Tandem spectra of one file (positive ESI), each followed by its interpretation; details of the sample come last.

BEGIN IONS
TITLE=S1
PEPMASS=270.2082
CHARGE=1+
270.2058 100 C15H28NO3+ (precursor)
238.1548 41
137.0458 15
85.0288 23 C4H5O2+
84.0812 13 C5H10N+
81.0704 19 C6H9+
70.0657 21 C4H8N+
60.0815 22 C3H10N+
59.0736 13
58.0658 62 C3H8N+
END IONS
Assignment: Best ion formula, uncertain: C15H28NO3+. RT = 2.4 min

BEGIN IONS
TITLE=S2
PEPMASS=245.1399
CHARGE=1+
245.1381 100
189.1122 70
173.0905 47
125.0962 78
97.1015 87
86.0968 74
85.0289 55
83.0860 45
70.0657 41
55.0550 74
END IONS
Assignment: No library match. Formula candidates: C13H17N4O+, score 0.39. Precursor loses C6H10O5 to 83.0860. By mass alone: 97.1015 C7H13+, 86.0968 C5H12N+, 85.0289 C4H5O2+, 83.0860 C6H11+, 70.0657 C4H8N+, 55.0550 C4H7+. RT = 2.4 min

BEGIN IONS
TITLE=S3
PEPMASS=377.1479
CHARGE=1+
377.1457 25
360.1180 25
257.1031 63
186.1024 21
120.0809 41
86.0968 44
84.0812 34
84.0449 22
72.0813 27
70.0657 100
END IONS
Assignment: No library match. Formula candidates: C14H25N4O6S+, score 0.31. By mass alone: 120.0809 C8H10N+, 86.0968 C5H12N+, 84.0812 C5H10N+, 84.0449 C4H6NO+, 72.0813 C4H10N+, 70.0657 C4H8N+. RT = 2.4 min

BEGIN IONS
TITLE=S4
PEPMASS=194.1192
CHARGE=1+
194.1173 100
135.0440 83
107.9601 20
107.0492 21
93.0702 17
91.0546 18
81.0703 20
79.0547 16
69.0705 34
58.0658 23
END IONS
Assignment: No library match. No confident formula. By mass alone: 93.0702 C7H9+, 91.0546 C7H7+, 81.0703 C6H9+, 79.0547 C6H7+, 69.0705 C5H9+, 58.0658 C3H8N+. RT = 2.4 min

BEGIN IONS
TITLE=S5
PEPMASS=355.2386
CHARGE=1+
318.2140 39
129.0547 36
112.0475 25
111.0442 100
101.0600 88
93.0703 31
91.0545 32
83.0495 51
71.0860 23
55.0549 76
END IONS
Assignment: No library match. Formula candidates: C22H31N2O2+, score 0.26. By mass alone: 101.0600 C5H9O2+, 93.0703 C7H9+, 91.0545 C7H7+, 83.0495 C5H7O+, 71.0860 C5H11+, 55.0549 C4H7+. RT = 2.5 min

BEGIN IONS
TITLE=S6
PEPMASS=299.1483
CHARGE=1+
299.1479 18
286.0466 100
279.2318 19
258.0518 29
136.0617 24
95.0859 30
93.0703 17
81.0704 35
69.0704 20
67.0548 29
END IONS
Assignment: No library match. No confident formula. By mass alone: 95.0859 C7H11+, 93.0703 C7H9+, 81.0704 C6H9+, 69.0704 C5H9+, 67.0548 C5H7+. RT = 2.6 min

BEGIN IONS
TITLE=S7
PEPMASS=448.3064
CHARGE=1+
448.3049 100 C26H42NO5+ (precursor)
446.3987 26
402.2994 10 C25H40NO3+ loss of CH2O2
222.1486 16 C13H20NO2+
176.1431 8 C12H18N+
137.0457 17 C4H9O5+
95.0858 7 C7H11+
84.0812 11 C5H10N+
81.0703 11 C6H9+
70.0657 13 C4H8N+
END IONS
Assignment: Composition C26H42NO5+; not identified further. This ion alone may not settle the call. RT = 2.6 min

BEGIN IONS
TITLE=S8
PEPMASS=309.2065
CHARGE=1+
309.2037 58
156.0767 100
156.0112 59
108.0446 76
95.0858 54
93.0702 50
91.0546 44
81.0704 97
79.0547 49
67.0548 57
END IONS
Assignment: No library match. No confident formula. By mass alone: 108.0446 C6H6NO+, 95.0858 C7H11+, 93.0702 C7H9+, 91.0546 C7H7+, 81.0704 C6H9+, 79.0547 C6H7+, 67.0548 C5H7+. RT = 2.7 min

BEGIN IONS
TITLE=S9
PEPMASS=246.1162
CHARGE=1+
246.1153 100 C11H20NO3S+ (precursor)
228.1049 43 C11H18NO2S+ loss of H2O
154.1225 57 C9H16NO+ loss of C2H4O2S
142.1226 43 C8H16NO+
93.0702 35 C7H9+
91.0545 32 C7H7+
81.0704 44 C6H9+
69.0705 36 C5H9+
67.0548 37 C5H7+
55.0549 40 C4H7+
END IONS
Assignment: Best ion formula, uncertain: C11H20NO3S+. A better scan would help confirm this. RT = 2.7 min

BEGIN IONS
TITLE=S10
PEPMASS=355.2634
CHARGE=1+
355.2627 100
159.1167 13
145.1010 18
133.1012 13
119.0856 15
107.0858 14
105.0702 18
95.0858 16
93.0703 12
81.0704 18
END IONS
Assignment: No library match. No confident formula. By mass alone: 159.1167 C12H15+, 145.1010 C11H13+, 133.1012 C10H13+, 119.0856 C9H11+, 107.0858 C8H11+, 105.0702 C8H9+, 95.0858 C7H11+, 93.0703 C7H9+, 81.0704 C6H9+. RT = 2.7 min

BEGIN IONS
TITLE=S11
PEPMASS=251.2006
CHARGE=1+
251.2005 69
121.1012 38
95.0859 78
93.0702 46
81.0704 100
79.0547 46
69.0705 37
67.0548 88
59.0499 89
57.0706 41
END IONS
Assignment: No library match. No confident formula. By mass alone: 121.1012 C9H13+, 95.0859 C7H11+, 93.0702 C7H9+, 81.0704 C6H9+, 79.0547 C6H7+, 69.0705 C5H9+, 67.0548 C5H7+, 59.0499 C3H7O+, 57.0706 C4H9+. RT = 2.7 min

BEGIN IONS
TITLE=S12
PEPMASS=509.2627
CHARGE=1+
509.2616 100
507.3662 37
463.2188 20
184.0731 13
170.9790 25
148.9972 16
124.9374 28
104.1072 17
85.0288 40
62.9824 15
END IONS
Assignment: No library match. No confident formula. By mass alone: 104.1072 C5H14NO+, 85.0288 C4H5O2+. RT = 3.5 min

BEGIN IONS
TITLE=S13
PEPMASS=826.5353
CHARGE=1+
643.4680 9
185.0768 5
184.0732 100
146.9816 12 C2H5NaO4P+
124.9998 23
86.0968 43 C5H12N+
81.0703 4 C6H9+
71.0735 6
67.0548 5 C5H7+
60.0815 6 C3H10N+
END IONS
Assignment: Best ion formula, uncertain: C46H78NNaO8P+. Likely class: Glycerophospholipids. RT = 3.6 min

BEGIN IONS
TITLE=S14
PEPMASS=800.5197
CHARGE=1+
185.0767 5
184.0733 100
146.9817 6 C2H5NaO4P+
124.9999 22
104.1073 3
98.9845 4
86.0969 36 C5H12N+
71.0735 5
67.0548 2
60.0815 6 C3H10N+
END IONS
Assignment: Best ion formula, uncertain: C44H76NNaO8P+. Likely class: Glycerophospholipids. RT = 3.6 min

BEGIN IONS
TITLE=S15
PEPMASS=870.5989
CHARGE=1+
185.0769 5
184.0732 100 C5H15NO4P+
124.9998 22 C2H6O4P+
104.1073 3
98.9845 4
91.0546 1
87.1001 2
86.0968 33 C5H12N+
71.0735 4
67.0548 1
END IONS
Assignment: Best ion formula, uncertain: C51H85NO8P+. Likely class: Glycerophospholipids. RT = 3.7 min

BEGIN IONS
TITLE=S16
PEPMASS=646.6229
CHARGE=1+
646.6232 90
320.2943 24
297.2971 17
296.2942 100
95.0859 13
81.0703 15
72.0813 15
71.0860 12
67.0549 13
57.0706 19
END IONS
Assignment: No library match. Formula candidates: C41H80N3O2+, score 0.49. By mass alone: 95.0859 C7H11+, 81.0703 C6H9+, 72.0813 C4H10N+, 71.0860 C5H11+, 67.0549 C5H7+, 57.0706 C4H9+. RT = 3.9 min

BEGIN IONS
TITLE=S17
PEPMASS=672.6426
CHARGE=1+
672.6390 100 C43H82N3O2+ (precursor)
322.3094 84
320.2936 62
311.2579 56
95.0860 36 C7H11+
83.0861 20 C6H11+
81.0704 44 C6H9+
69.0705 42 C5H9+
67.0548 39 C5H7+
55.0550 22 C4H7+
END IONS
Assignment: Best ion formula, uncertain: C43H82N3O2+. RT = 3.9 min.
Ranked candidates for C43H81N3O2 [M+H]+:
CCCCCC=CCC=CCCCCCCCC(=O)NCCCCNCCCNC(=O)CCCCCCCC=CCCCCCCCC (in silico) 0.19
none of these 0.81

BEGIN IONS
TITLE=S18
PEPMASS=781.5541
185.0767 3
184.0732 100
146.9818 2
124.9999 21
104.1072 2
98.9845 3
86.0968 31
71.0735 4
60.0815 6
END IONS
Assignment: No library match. No confident formula. By mass alone: 86.0968 C5H12N+, 60.0815 C3H10N+. RT = 4.0 min

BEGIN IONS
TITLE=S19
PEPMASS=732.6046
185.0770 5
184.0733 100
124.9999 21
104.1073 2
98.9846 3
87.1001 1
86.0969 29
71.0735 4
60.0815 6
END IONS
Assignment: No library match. No confident formula. By mass alone: 86.0969 C5H12N+, 60.0815 C3H10N+. RT = 4.0 min

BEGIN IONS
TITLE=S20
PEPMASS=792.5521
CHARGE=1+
652.5369 5
651.5339 11
185.0768 6
184.0733 100 C5H15NO4P+
124.9999 21 C2H6O4P+
91.0547 4
86.0969 29 C5H12N+
67.0548 4
60.0814 5 C3H10N+
57.0706 4
END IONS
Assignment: Best ion formula, uncertain: C45H79NO8P+. Likely class: Glycerophospholipids. RT = 4.0 min

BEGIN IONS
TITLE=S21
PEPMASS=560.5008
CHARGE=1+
560.5005 100 C34H67NNaO3+ (precursor)
95.0859 12 C7H11+
93.0702 7 C7H9+
81.0704 17 C6H9+
71.0861 7 C5H11+
69.0705 9 C5H9+
69.0340 8 C4H5O+
67.0548 14 C5H7+
57.0706 9 C4H9+
55.0549 7 C4H7+
END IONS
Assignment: Ion C34H67NNaO3+, likely [M+Na]+ of C34H67NO3; structure open. RT = 4.1 min

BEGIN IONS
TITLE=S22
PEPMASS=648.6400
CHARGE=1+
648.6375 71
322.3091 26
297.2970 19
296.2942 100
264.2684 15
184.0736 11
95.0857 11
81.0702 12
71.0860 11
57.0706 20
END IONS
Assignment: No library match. Formula candidates: C41H82N3O2+, score 0.31. By mass alone: 95.0857 C7H11+, 81.0702 C6H9+, 71.0860 C5H11+, 57.0706 C4H9+. RT = 4.1 min

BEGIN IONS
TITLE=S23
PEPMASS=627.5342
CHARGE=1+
627.5334 57 C41H71O4+ (precursor)
341.3044 100 C21H41O3+
105.0702 44 C8H9+
95.0859 66 C7H11+
91.0546 88 C7H7+
81.0704 64 C6H9+
79.0547 47 C6H7+
71.0861 49 C5H11+
67.0548 74 C5H7+
57.0706 77 C4H9+
END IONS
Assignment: Best ion formula, uncertain: C41H71O4+. RT = 4.1 min

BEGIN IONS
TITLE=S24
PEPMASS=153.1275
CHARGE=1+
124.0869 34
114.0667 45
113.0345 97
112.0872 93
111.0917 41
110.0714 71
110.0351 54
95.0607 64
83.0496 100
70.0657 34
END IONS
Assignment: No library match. No confident formula. By mass alone: 124.0869 C6H10N3+, 112.0872 C5H10N3+, 111.0917 C6H11N2+, 110.0714 C5H8N3+, 95.0607 C5H7N2+, 83.0496 C5H7O+. RT = 4.6 min

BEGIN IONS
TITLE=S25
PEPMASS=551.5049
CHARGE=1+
551.5027 91 C35H67O4+ (precursor)
298.3459 25
268.3000 31
95.0859 41 C7H11+
85.1017 31 C6H13+
83.0858 26 C6H11+
81.0705 33 C6H9+
71.0860 53 C5H11+
67.0548 29 C5H7+
57.0706 100 C4H9+
END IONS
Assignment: Best ion formula, uncertain: C35H67O4+. RT = 4.8 min

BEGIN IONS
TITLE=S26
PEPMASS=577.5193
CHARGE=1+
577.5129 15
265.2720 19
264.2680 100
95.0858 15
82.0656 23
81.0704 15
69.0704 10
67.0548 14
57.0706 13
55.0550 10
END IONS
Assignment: Best ion formula, uncertain: C37H69O4+. Much of the strong signal is not assigned to this ion. RT = 4.8 min

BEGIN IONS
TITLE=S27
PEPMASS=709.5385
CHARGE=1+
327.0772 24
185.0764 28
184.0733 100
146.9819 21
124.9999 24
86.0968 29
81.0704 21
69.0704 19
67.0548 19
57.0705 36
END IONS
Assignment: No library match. No confident formula. By mass alone: 86.0968 C5H12N+, 81.0704 C6H9+, 69.0704 C5H9+, 67.0548 C5H7+, 57.0705 C4H9+. RT = 5.1 min

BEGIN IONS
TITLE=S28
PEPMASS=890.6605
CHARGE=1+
505.2350 6
185.0768 4
184.0732 100
146.9819 5 C2H5NaO4P+
124.9998 23
104.1072 4 C5H14NO+
95.0860 4
86.0968 36 C5H12N+
81.0703 4 C6H9+
67.0549 5 C5H7+
END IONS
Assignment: Best ion formula, uncertain: C50H94NNaO8P+. This ion alone may not settle the call. RT = 5.2 min

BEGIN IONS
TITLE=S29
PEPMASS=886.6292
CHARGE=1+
827.5555 14 C47H81NaO8P+ loss of C3H9N
703.5587 16
283.0186 18
184.0732 100
146.9817 39 C2H5NaO4P+
125.0001 17
95.0859 24 C7H11+
86.0968 77 C5H12N+
81.0704 26 C6H9+
67.0547 20 C5H7+
END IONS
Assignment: Best ion formula, uncertain: C50H90NNaO8P+. Likely class: Glycerophospholipids. RT = 5.3 min

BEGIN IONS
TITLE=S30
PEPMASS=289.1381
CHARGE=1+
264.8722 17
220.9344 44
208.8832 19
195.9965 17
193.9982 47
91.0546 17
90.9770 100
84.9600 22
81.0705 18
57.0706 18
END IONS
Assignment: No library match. No confident formula. By mass alone: 91.0546 C7H7+, 81.0705 C6H9+, 57.0706 C4H9+. RT = 5.9 min

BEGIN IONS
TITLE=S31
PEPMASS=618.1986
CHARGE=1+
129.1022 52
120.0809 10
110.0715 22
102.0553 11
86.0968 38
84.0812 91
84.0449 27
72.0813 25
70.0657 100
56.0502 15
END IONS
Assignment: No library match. Formula candidates: C21H36N3O18+, score 0.13. By mass alone: 120.0809 C8H10N+, 110.0715 C5H8N3+, 102.0553 C4H8NO2+, 86.0968 C5H12N+, 84.0812 C5H10N+, 84.0449 C4H6NO+, 72.0813 C4H10N+, 70.0657 C4H8N+, 56.0502 C3H6N+. RT = 6.1 min

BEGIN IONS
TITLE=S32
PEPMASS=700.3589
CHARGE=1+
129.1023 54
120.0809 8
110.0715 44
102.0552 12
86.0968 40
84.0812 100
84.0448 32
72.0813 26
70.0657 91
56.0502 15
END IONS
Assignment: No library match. No confident formula. By mass alone: 120.0809 C8H10N+, 110.0715 C5H8N3+, 102.0552 C4H8NO2+, 86.0968 C5H12N+, 84.0812 C5H10N+, 84.0448 C4H6NO+, 72.0813 C4H10N+, 70.0657 C4H8N+, 56.0502 C3H6N+. RT = 6.1 min

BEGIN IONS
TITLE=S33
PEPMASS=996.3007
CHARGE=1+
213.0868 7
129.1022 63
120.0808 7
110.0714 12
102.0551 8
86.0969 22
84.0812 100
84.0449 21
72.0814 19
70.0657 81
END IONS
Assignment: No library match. No confident formula. By mass alone: 120.0808 C8H10N+, 110.0714 C5H8N3+, 102.0551 C4H8NO2+, 86.0969 C5H12N+, 84.0812 C5H10N+, 84.0449 C4H6NO+, 72.0814 C4H10N+, 70.0657 C4H8N+. RT = 6.2 min

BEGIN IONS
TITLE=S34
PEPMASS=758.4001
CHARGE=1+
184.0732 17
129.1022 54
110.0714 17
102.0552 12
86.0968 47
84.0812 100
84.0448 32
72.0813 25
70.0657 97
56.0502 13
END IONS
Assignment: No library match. No confident formula. By mass alone: 110.0714 C5H8N3+, 102.0552 C4H8NO2+, 86.0968 C5H12N+, 84.0812 C5H10N+, 84.0448 C4H6NO+, 72.0813 C4H10N+, 70.0657 C4H8N+, 56.0502 C3H6N+. RT = 6.2 min

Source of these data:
Sample origin: Mus musculus
Instrument: Q Exactive Plus
Health: uninfected
Time: 10 days of treatment
Treatment: none (uninfected)
Material: large intestine tissue
Intestine segment position: A
Study: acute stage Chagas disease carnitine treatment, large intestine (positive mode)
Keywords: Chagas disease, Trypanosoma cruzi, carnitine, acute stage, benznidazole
